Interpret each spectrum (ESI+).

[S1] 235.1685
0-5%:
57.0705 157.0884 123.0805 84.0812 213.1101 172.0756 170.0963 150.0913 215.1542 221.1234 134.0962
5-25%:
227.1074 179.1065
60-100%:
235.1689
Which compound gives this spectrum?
Neutral losses: C4H8 to 179.1065. By mass alone: 123.0805 C8H11O+, 84.0812 C5H10N+, 57.0705 C4H9+. Often a marker: 84.0812 (lysine or pipecolate immonium); isomers are possible. RT = 1696 s

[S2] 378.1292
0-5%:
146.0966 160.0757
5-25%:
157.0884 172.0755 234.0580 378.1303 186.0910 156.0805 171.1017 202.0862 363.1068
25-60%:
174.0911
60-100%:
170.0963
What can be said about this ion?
Probably not a sample metabolite as such: calcium adduct ion, CaC14H25N3O5Na+. RT = 1696 s

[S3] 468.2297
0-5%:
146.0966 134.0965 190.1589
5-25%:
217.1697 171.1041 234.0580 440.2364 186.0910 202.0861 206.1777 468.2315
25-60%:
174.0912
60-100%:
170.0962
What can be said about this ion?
C26H34N3O3S+; most likely C26H33N3O3S as [M+H]+. No structure assigned. RT = 1696 s.
Annotated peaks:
- m/z 134.0965 C9H12N+
- m/z 146.0966 C10H12N+
- m/z 170.0962 C12H12N+
- m/z 171.1041 C12H13N+•
- m/z 174.0912 C11H12NO+
- m/z 186.0910 C12H12NO+
- m/z 190.1589 C13H20N+
- m/z 202.0861 C12H12NO2+
- m/z 217.1697 C14H21N2+
- m/z 234.0580 C12H12NO2S+
- m/z 440.2364 C25H34N3O2S+
- m/z 468.2315 precursor

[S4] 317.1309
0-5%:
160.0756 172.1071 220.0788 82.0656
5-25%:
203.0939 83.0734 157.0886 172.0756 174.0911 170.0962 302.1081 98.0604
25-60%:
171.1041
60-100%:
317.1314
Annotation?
C17H21N2O2S+; most likely C17H20N2O2S as [M+H]+. No structure assigned. Likely class: Naphthalenes. RT = 1696 s.
Annotated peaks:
- m/z 82.0656 C5H8N+
- m/z 98.0604 C5H8NO+
- m/z 157.0886 C11H11N+•
- m/z 160.0756 C10H10NO+
- m/z 170.0962 C12H12N+
- m/z 171.1041 C12H13N+•
- m/z 172.0756 C11H10NO+
- m/z 174.0911 C11H12NO+
- m/z 203.0939 C12H13NO2+•
- m/z 220.0788 C12H14NOS+
- m/z 302.1081 C16H18N2O2S+•
- m/z 317.1314 precursor

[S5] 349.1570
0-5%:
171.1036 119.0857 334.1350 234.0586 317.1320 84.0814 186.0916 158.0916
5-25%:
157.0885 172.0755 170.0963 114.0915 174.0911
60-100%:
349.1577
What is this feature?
[M+H]+ of C18H24N2O3S; a weak lead is COCC1CCCN1S(=O)(=O)c1cccc2c(N(C)C)cccc12 or something close to it. Likely class: Naphthalenes. RT = 1697 s.
Structure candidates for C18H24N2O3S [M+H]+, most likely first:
- COCC1CCCN1S(=O)(=O)c1cccc2c(N(C)C)cccc12: 33%
- something else: 67%
Annotated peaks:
- m/z 84.0814 C5H10N+
- m/z 114.0915 C6H12NO+
- m/z 119.0857 C9H11+
- m/z 157.0885 C11H11N+•
- m/z 170.0963 C12H12N+
- m/z 172.0755 C11H10NO+
- m/z 174.0911 C11H12NO+
- m/z 186.0916 C12H12NO+
- m/z 234.0586 C12H12NO2S+
- m/z 317.1320 C17H21N2O2S+
- m/z 334.1350 C17H22N2O3S+•
- m/z 349.1577 precursor

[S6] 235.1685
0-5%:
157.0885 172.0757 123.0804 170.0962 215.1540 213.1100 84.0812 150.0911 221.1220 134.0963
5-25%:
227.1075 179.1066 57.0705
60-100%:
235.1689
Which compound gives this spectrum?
Neutral losses: C4H8 to 179.1066. By mass alone: 84.0812 C5H10N+, 57.0705 C4H9+. Often a marker: 84.0812 (lysine or pipecolate immonium); isomers are possible. RT = 1697 s

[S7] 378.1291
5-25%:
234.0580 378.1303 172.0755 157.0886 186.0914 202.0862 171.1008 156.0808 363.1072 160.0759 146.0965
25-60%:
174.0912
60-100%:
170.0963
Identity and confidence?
Probably not a sample metabolite as such: calcium adduct ion, CaC14H25N3O5Na+. RT = 1697 s

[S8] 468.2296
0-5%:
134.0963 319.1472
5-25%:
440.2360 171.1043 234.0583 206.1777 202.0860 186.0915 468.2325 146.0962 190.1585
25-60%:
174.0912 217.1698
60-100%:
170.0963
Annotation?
C26H34N3O3S+; most likely C26H33N3O3S as [M+H]+. No structure assigned. RT = 1697 s.
Annotated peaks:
- m/z 134.0963 C9H12N+
- m/z 146.0962 C10H12N+
- m/z 170.0963 C12H12N+
- m/z 171.1043 C12H13N+•
- m/z 174.0912 C11H12NO+
- m/z 186.0915 C12H12NO+
- m/z 190.1585 C13H20N+
- m/z 202.0860 C12H12NO2+
- m/z 206.1777 C13H22N2+•
- m/z 217.1698 C14H21N2+
- m/z 234.0583 C12H12NO2S+
- m/z 319.1472 C17H23N2O2S+
- m/z 440.2360 C25H34N3O2S+
- m/z 468.2325 precursor

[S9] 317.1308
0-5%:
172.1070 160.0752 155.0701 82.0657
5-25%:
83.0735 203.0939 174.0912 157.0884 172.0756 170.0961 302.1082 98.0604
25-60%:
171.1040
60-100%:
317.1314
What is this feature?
C17H21N2O2S+; most likely C17H20N2O2S as [M+H]+. No structure assigned. RT = 1697 s.
Annotated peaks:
- m/z 82.0657 C5H8N+
- m/z 98.0604 C5H8NO+
- m/z 157.0884 C11H11N+•
- m/z 160.0752 C10H10NO+
- m/z 170.0961 C12H12N+
- m/z 171.1040 C12H13N+•
- m/z 172.0756 C11H10NO+
- m/z 174.0912 C11H12NO+
- m/z 203.0939 C12H13NO2+•
- m/z 302.1082 C16H18N2O2S+•
- m/z 317.1314 precursor

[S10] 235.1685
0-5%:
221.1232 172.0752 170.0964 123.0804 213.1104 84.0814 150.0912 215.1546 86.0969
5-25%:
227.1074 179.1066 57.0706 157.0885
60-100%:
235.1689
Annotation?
Neutral losses: C4H8 to 179.1066. By mass alone: 86.0969 C5H12N+, 84.0814 C5H10N+, 57.0706 C4H9+. Often a marker: 84.0814 (lysine or pipecolate immonium); isomers are possible. RT = 1697 s

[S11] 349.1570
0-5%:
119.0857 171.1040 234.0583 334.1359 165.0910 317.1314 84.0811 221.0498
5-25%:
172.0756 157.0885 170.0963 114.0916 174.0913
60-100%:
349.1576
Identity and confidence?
[M+H]+ of C18H24N2O3S; a weak lead is COCC1CCCN1S(=O)(=O)c1cccc2c(N(C)C)cccc12 or something close to it. Likely class: Naphthalenes. RT = 1697 s.
Structure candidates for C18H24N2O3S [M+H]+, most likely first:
- COCC1CCCN1S(=O)(=O)c1cccc2c(N(C)C)cccc12: 32%
- something else: 68%
Annotated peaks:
- m/z 84.0811 C5H10N+
- m/z 114.0916 C6H12NO+
- m/z 119.0857 C9H11+
- m/z 157.0885 C11H11N+•
- m/z 165.0910 C10H13O2+
- m/z 170.0963 C12H12N+
- m/z 171.1040 C12H13N+•
- m/z 172.0756 C11H10NO+
- m/z 174.0913 C11H12NO+
- m/z 234.0583 C12H12NO2S+
- m/z 317.1314 C17H21N2O2S+
- m/z 334.1359 C17H22N2O3S+•
- m/z 349.1576 precursor

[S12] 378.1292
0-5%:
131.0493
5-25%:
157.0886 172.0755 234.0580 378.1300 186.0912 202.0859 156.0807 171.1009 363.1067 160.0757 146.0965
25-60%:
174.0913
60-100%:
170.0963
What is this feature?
Probably not a sample metabolite as such: calcium adduct ion, CaC14H25N3O5Na+. RT = 1698 s

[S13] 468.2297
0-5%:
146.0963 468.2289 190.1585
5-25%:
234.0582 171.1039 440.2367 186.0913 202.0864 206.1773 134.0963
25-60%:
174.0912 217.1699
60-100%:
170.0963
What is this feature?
C26H34N3O3S+; most likely C26H33N3O3S as [M+H]+. No structure assigned. RT = 1698 s.
Annotated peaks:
- m/z 134.0963 C9H12N+
- m/z 146.0963 C10H12N+
- m/z 170.0963 C12H12N+
- m/z 171.1039 C12H13N+•
- m/z 174.0912 C11H12NO+
- m/z 186.0913 C12H12NO+
- m/z 190.1585 C13H20N+
- m/z 202.0864 C12H12NO2+
- m/z 217.1699 C14H21N2+
- m/z 234.0582 C12H12NO2S+
- m/z 440.2367 C25H34N3O2S+
- m/z 468.2289 precursor

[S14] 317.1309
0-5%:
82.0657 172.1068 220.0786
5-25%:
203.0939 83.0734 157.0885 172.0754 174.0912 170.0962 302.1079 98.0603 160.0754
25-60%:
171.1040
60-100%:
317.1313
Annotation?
C17H21N2O2S+; most likely C17H20N2O2S as [M+H]+. No structure assigned. Likely class: Naphthalenes. RT = 1698 s.
Annotated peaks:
- m/z 82.0657 C5H8N+
- m/z 98.0603 C5H8NO+
- m/z 157.0885 C11H11N+•
- m/z 160.0754 C10H10NO+
- m/z 170.0962 C12H12N+
- m/z 171.1040 C12H13N+•
- m/z 172.0754 C11H10NO+
- m/z 174.0912 C11H12NO+
- m/z 203.0939 C12H13NO2+•
- m/z 220.0786 C12H14NOS+
- m/z 302.1079 C16H18N2O2S+•
- m/z 317.1313 precursor

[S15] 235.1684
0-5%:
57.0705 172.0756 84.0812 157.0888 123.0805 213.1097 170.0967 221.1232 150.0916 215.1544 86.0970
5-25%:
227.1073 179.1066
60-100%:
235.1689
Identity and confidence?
Neutral losses: C4H8 to 179.1066. By mass alone: 123.0805 C8H11O+, 86.0970 C5H12N+, 84.0812 C5H10N+, 57.0705 C4H9+. Often a marker: 84.0812 (lysine or pipecolate immonium); isomers are possible. RT = 1698 s

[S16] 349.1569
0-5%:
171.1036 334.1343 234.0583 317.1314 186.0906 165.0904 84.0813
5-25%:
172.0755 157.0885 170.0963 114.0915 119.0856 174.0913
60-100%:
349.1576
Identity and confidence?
[M+H]+ of C18H24N2O3S; a weak lead is COCC1CCCN1S(=O)(=O)c1cccc2c(N(C)C)cccc12 or something close to it. Likely class: Naphthalenes. RT = 1698 s.
Structure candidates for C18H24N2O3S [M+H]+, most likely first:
- COCC1CCCN1S(=O)(=O)c1cccc2c(N(C)C)cccc12: 32%
- something else: 68%
Annotated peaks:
- m/z 84.0813 C5H10N+
- m/z 114.0915 C6H12NO+
- m/z 119.0856 C9H11+
- m/z 157.0885 C11H11N+•
- m/z 165.0904 C10H13O2+
- m/z 170.0963 C12H12N+
- m/z 171.1036 C12H13N+•
- m/z 172.0755 C11H10NO+
- m/z 174.0913 C11H12NO+
- m/z 234.0583 C12H12NO2S+
- m/z 317.1314 C17H21N2O2S+
- m/z 334.1343 C17H22N2O3S+•
- m/z 349.1576 precursor

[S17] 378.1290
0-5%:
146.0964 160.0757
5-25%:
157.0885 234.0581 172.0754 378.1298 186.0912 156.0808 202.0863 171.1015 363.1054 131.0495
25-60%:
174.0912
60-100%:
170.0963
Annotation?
Probably not a sample metabolite as such: calcium adduct ion, CaC14H25N3O5Na+. RT = 1698 s

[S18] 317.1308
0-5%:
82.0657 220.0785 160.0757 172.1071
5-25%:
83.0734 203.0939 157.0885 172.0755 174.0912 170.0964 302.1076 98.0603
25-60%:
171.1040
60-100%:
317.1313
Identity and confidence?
C17H21N2O2S+; most likely C17H20N2O2S as [M+H]+. No structure assigned. RT = 1698 s.
Annotated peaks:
- m/z 82.0657 C5H8N+
- m/z 98.0603 C5H8NO+
- m/z 157.0885 C11H11N+•
- m/z 160.0757 C10H10NO+
- m/z 170.0964 C12H12N+
- m/z 171.1040 C12H13N+•
- m/z 172.0755 C11H10NO+
- m/z 174.0912 C11H12NO+
- m/z 203.0939 C12H13NO2+•
- m/z 302.1076 C16H18N2O2S+•
- m/z 317.1313 precursor

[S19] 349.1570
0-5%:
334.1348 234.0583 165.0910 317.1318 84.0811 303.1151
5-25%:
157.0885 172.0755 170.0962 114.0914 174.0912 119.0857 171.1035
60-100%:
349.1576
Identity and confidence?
[M+H]+ of C18H24N2O3S; a weak lead is COCC1CCCN1S(=O)(=O)c1cccc2c(N(C)C)cccc12 or something close to it. RT = 1699 s.
Structure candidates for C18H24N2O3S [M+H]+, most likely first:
- COCC1CCCN1S(=O)(=O)c1cccc2c(N(C)C)cccc12: 32%
- something else: 68%
Annotated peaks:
- m/z 84.0811 C5H10N+
- m/z 114.0914 C6H12NO+
- m/z 119.0857 C9H11+
- m/z 157.0885 C11H11N+•
- m/z 165.0910 C10H13O2+
- m/z 170.0962 C12H12N+
- m/z 172.0755 C11H10NO+
- m/z 174.0912 C11H12NO+
- m/z 234.0583 C12H12NO2S+
- m/z 317.1318 C17H21N2O2S+
- m/z 334.1348 C17H22N2O3S+•
- m/z 349.1576 precursor

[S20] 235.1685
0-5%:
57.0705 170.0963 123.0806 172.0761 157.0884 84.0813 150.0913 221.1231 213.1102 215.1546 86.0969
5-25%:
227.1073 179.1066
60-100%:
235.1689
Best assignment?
Neutral losses: C4H8 to 179.1066. By mass alone: 123.0806 C8H11O+, 86.0969 C5H12N+, 84.0813 C5H10N+, 57.0705 C4H9+. Often a marker: 84.0813 (lysine or pipecolate immonium); isomers are possible. RT = 1699 s

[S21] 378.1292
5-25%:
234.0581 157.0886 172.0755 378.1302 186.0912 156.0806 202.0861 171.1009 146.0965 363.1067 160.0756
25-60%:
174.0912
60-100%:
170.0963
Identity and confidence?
Probably not a sample metabolite as such: calcium adduct ion, CaC14H25N3O5Na+. RT = 1699 s

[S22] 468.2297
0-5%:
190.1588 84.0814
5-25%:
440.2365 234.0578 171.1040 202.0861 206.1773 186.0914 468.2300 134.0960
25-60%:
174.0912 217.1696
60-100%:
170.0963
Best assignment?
C26H34N3O3S+; most likely C26H33N3O3S as [M+H]+. No structure assigned. RT = 1699 s.
Annotated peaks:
- m/z 84.0814 C5H10N+
- m/z 134.0960 C9H12N+
- m/z 170.0963 C12H12N+
- m/z 171.1040 C12H13N+•
- m/z 174.0912 C11H12NO+
- m/z 186.0914 C12H12NO+
- m/z 190.1588 C13H20N+
- m/z 202.0861 C12H12NO2+
- m/z 217.1696 C14H21N2+
- m/z 234.0578 C12H12NO2S+
- m/z 440.2365 C25H34N3O2S+
- m/z 468.2300 precursor

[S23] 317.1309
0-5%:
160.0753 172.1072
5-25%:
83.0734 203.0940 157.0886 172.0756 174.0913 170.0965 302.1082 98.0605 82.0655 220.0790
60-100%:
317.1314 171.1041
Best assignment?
C17H21N2O2S+; most likely C17H20N2O2S as [M+H]+. No structure assigned. Likely class: Naphthalenes. RT = 1699 s.
Annotated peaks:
- m/z 82.0655 C5H8N+
- m/z 98.0605 C5H8NO+
- m/z 157.0886 C11H11N+•
- m/z 160.0753 C10H10NO+
- m/z 170.0965 C12H12N+
- m/z 171.1041 C12H13N+•
- m/z 172.0756 C11H10NO+
- m/z 174.0913 C11H12NO+
- m/z 203.0940 C12H13NO2+•
- m/z 220.0790 C12H14NOS+
- m/z 302.1082 C16H18N2O2S+•
- m/z 317.1314 precursor

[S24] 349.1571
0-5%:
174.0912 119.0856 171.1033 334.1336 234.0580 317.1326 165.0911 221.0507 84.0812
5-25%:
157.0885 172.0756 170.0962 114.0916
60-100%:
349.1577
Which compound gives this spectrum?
[M+H]+ of C18H24N2O3S; a weak lead is COCC1CCCN1S(=O)(=O)c1cccc2c(N(C)C)cccc12 or something close to it. RT = 1699 s.
Structure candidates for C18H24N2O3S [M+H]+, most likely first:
- COCC1CCCN1S(=O)(=O)c1cccc2c(N(C)C)cccc12: 33%
- something else: 67%
Annotated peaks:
- m/z 84.0812 C5H10N+
- m/z 114.0916 C6H12NO+
- m/z 119.0856 C9H11+
- m/z 157.0885 C11H11N+•
- m/z 165.0911 C10H13O2+
- m/z 170.0962 C12H12N+
- m/z 172.0756 C11H10NO+
- m/z 174.0912 C11H12NO+
- m/z 234.0580 C12H12NO2S+
- m/z 317.1326 C17H21N2O2S+
- m/z 349.1577 precursor

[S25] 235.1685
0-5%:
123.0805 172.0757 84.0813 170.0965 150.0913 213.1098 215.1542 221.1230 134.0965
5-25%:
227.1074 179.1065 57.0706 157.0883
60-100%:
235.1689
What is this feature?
Neutral losses: C4H8 to 179.1065. By mass alone: 123.0805 C8H11O+, 84.0813 C5H10N+, 57.0706 C4H9+. Often a marker: 84.0813 (lysine or pipecolate immonium); isomers are possible. RT = 1699 s

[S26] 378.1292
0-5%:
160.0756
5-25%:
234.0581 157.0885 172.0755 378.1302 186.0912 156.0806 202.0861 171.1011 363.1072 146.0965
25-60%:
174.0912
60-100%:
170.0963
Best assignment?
Probably not a sample metabolite as such: calcium adduct ion, CaC14H25N3O5Na+. RT = 1700 s

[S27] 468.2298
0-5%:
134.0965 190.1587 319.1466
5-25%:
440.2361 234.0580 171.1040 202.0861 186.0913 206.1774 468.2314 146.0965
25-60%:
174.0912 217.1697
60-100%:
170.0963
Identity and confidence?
C26H34N3O3S+; most likely C26H33N3O3S as [M+H]+. No structure assigned. RT = 1700 s.
Annotated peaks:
- m/z 134.0965 C9H12N+
- m/z 146.0965 C10H12N+
- m/z 170.0963 C12H12N+
- m/z 171.1040 C12H13N+•
- m/z 174.0912 C11H12NO+
- m/z 186.0913 C12H12NO+
- m/z 190.1587 C13H20N+
- m/z 202.0861 C12H12NO2+
- m/z 217.1697 C14H21N2+
- m/z 234.0580 C12H12NO2S+
- m/z 440.2361 C25H34N3O2S+
- m/z 468.2314 precursor

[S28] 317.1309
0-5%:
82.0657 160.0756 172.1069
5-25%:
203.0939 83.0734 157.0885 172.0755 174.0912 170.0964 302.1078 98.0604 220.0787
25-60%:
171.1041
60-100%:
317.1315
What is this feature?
C17H21N2O2S+; most likely C17H20N2O2S as [M+H]+. No structure assigned. Likely class: Naphthalenes. RT = 1700 s.
Annotated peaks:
- m/z 82.0657 C5H8N+
- m/z 98.0604 C5H8NO+
- m/z 157.0885 C11H11N+•
- m/z 160.0756 C10H10NO+
- m/z 170.0964 C12H12N+
- m/z 171.1041 C12H13N+•
- m/z 172.0755 C11H10NO+
- m/z 174.0912 C11H12NO+
- m/z 203.0939 C12H13NO2+•
- m/z 220.0787 C12H14NOS+
- m/z 302.1078 C16H18N2O2S+•
- m/z 317.1315 precursor

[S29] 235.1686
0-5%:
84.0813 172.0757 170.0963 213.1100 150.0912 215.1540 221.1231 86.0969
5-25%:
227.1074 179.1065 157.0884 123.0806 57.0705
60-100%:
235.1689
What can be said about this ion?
Neutral losses: C4H8 to 179.1065. By mass alone: 123.0806 C8H11O+, 86.0969 C5H12N+, 84.0813 C5H10N+, 57.0705 C4H9+. Often a marker: 84.0813 (lysine or pipecolate immonium); isomers are possible. RT = 1700 s

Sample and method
Source given for the study: environmental samples
Study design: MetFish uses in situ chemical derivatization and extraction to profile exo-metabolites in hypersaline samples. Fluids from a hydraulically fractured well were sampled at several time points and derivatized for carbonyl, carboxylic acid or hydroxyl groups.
Method: carboxylic derivatization
Dataset: MetFish: A Metabolomics Platform for Studying Microbial Communities in Chemically Extreme Environments
Repository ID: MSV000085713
